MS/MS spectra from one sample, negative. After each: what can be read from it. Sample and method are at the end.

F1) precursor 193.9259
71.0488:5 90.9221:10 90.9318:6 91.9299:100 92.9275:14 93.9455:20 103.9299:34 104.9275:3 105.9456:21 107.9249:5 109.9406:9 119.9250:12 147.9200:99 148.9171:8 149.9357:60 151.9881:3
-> Likely inorganic or metal-containing ion. (p = 0.80). tR 7.0 min. Energy setting: 21.5.

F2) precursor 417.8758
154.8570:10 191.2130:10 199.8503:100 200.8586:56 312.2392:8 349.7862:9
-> Likely inorganic or metal-containing ion. (p = 0.65). tR 7.0 min. Energy setting: 21.5.

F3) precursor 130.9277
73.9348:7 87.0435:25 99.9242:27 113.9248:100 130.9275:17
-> Likely inorganic or metal-containing ion. (p = 0.80). tR 7.0 min. Energy setting: 21.5.

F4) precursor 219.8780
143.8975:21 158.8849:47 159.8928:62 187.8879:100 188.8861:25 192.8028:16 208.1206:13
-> Likely inorganic or metal-containing ion. (p = 0.80). tR 7.0 min. Energy setting: 21.5.

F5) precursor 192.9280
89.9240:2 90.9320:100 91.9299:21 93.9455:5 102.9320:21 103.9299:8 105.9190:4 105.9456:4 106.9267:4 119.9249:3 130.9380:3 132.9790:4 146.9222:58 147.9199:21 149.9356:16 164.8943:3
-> Likely inorganic or metal-containing ion. (p = 0.80). tR 7.0 min. Energy setting: 21.5.

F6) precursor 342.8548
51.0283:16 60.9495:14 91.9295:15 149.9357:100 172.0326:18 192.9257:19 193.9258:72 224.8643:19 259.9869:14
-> Likely inorganic or metal-containing ion. This scan alone may not settle the call. (p = 0.78). tR 7.1 min. Energy setting: 21.5.

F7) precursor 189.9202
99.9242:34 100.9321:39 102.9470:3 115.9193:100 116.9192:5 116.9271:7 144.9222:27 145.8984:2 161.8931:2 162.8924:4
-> Likely inorganic or metal-containing ion. (p = 0.80). tR 7.1 min. Energy setting: 21.5.

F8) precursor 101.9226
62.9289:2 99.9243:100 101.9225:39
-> Likely inorganic or metal-containing ion. This scan alone may not settle the call. (p = 0.78) The spectrum may be mixed. tR 7.1 min. Energy setting: 21.5.

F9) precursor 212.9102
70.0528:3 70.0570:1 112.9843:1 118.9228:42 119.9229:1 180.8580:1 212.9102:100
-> Likely inorganic or metal-containing ion. (p = 0.80). tR 7.1 min. Energy setting: 21.5.

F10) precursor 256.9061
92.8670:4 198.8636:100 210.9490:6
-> Likely inorganic or metal-containing ion. This scan alone may not settle the call. (p = 0.78). tR 7.1 min. Energy setting: 21.5.

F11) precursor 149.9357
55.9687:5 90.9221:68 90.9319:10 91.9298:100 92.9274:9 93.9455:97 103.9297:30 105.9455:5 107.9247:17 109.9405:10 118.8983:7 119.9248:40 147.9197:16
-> Likely inorganic or metal-containing ion. (p = 0.80). tR 7.1 min. Energy setting: 21.5.

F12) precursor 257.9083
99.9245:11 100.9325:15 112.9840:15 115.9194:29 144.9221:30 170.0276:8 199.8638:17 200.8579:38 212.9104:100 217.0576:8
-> Likely inorganic or metal-containing ion. (p = 0.80). tR 7.1 min. Energy setting: 21.5.

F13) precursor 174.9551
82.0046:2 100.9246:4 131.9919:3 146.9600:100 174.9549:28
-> Likely inorganic or metal-containing ion. (p = 0.65). tR 7.1 min. Energy setting: 21.5.

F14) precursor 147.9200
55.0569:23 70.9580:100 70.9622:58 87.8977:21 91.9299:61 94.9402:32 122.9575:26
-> Likely inorganic or metal-containing ion. This scan alone may not settle the call. (p = 0.78). tR 7.1 min. Energy setting: 21.5.

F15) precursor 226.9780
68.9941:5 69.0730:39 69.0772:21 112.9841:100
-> Likely inorganic or metal-containing ion. This scan alone may not settle the call. (p = 0.78). tR 7.1 min. Energy setting: 21.5.

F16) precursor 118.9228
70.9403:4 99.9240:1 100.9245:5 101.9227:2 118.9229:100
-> Likely inorganic or metal-containing ion. (p = 0.80). tR 7.1 min. Energy setting: 21.5.

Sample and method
Species: Solanum lycopersicum
Mass spectrometer: Thermo Q Exactive Plus Orbitrap
Study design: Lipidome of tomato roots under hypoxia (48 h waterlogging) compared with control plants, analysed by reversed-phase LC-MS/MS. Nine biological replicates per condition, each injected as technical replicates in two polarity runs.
Method: C30 reversed phase, negative mode
Material: roots
Extract: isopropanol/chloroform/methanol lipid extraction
Strain: Moneymaker
Treatment: control (no waterlogging)
Title: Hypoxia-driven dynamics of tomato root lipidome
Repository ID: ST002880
